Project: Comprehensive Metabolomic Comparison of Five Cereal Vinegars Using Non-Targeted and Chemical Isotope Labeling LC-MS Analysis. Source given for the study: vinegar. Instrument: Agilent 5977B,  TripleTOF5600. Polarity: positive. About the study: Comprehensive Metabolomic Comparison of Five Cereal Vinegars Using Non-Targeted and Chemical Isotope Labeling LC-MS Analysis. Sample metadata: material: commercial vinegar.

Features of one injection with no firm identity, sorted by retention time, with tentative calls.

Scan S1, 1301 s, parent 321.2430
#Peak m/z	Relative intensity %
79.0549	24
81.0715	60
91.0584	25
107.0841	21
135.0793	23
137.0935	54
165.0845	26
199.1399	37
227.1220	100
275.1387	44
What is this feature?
Ion C20H33O3+, likely [M+H]+ of C20H32O3; structure open. Some main peaks are unassigned, so the spectrum may be mixed.

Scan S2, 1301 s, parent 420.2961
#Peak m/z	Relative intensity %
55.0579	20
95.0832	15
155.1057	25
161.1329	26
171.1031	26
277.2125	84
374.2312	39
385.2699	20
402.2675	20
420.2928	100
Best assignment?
Low-mass fragments fit 161.1329 C12H17+. Formula: undetermined. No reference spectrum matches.

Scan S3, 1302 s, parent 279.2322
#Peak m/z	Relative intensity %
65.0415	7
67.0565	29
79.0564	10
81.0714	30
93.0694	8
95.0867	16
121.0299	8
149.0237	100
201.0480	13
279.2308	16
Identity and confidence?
Composition C18H31O2+; not identified further. This scan alone may not settle the call. Some main peaks are unassigned, so the spectrum may be mixed.
